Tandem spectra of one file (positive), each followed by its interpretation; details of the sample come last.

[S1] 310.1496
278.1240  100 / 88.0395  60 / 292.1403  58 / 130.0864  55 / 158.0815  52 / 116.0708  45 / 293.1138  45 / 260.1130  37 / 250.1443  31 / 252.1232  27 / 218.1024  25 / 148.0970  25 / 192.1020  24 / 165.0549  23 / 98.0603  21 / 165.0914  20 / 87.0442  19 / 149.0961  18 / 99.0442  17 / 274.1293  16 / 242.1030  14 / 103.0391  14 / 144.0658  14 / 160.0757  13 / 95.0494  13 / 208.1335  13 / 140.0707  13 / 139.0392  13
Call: Ion formula C12H24NO8+; adduct and structure open. This scan alone may not settle the call. tR 0.8 min.
Annotated peaks: 292.1403 = C12H22NO7+ (H2O lost); 278.1240 = C11H20NO7+ (CH4O lost); 274.1293 = C12H20NO6+ (2 H2O lost); 260.1130 = C11H18NO6+ (CH6O2 lost); 242.1030 = C11H16NO5+ (CH8O3 lost); 218.1024 = C9H16NO5+ (C3H8O3 lost); 192.1020 = C11H14NO2+ (CH10O6 lost); 165.0914 = C10H13O2+ (C2H11NO6 lost); 165.0549 = C9H9O3+ (C3H15NO5 lost); 160.0757 = C10H10NO+ (C2H14O7 lost); 158.0815 = C7H12NO3+ (C5H12O5 lost); 149.0961 = C10H13O+ (C2H11NO7 lost); 148.0970 = C6H14NO3+ (C6H10O5 lost); 144.0658 = C6H10NO3+ (C6H14O5 lost); 140.0707 = C7H10NO2+ (C5H14O6 lost); 139.0392 = C7H7O3+ (C5H17NO5 lost); 130.0864 = C6H12NO2+ (C6H12O6 lost); 116.0708 = C5H10NO2+ (C7H14O6 lost); 103.0391 = C4H7O3+; 99.0442 = C5H7O2+; 98.0603 = C5H8NO+; 95.0494 = C6H7O+; 88.0395 = C3H6NO2+; 87.0442 = C4H7O2+

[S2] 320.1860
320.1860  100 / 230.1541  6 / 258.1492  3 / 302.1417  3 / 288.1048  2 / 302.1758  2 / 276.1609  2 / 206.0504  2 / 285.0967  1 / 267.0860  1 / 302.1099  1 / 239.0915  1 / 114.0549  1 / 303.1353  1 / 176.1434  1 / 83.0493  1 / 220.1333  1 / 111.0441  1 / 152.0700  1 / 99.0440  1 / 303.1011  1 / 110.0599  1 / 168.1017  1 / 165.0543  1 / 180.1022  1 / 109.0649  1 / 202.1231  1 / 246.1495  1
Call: Tentative composition C18H26NO4+. tR 0.8 min.
Annotated peaks: 320.1860 = C18H26NO4+ precursor; 302.1758 = C18H24NO3+ (H2O lost); 258.1492 = C16H20NO2+ (C2H6O2 lost); 246.1495 = C15H20NO2+ (C3H6O2 lost); 230.1541 = C15H20NO+ (C3H6O3 lost); 220.1333 = C13H18NO2+ (C5H8O2 lost); 202.1231 = C13H16NO+ (C5H10O3 lost); 180.1022 = C10H14NO2+ (C8H12O2 lost); 176.1434 = C12H18N+ (C6H8O4 lost); 168.1017 = C9H14NO2+ (C9H12O2 lost); 165.0543 = C9H9O3+ (C9H17NO lost); 152.0700 = C8H10NO2+ (C10H16O2 lost); 114.0549 = C5H8NO2+; 111.0441 = C6H7O2+; 110.0599 = C6H8NO+; 109.0649 = C7H9O+; 99.0440 = C5H7O2+; 83.0493 = C5H7O+

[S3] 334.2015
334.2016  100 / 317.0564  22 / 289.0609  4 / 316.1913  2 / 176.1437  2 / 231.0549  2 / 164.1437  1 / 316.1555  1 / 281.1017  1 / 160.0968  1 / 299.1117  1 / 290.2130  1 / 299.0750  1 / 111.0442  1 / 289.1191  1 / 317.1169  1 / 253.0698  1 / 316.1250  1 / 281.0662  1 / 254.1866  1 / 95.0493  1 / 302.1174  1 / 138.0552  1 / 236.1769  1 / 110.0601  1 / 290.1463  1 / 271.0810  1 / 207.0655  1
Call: Tentative composition C19H28NO4+. This scan alone may not settle the call. tR 0.8 min.

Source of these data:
Source given for the study: Ocean Environmental Samples
Acquired on: Q Exactive
Sample: method: Q Exactive LC-MS
Study: 220420 PlumesBlooms EnvMetabOrbi
Keywords: Ocean
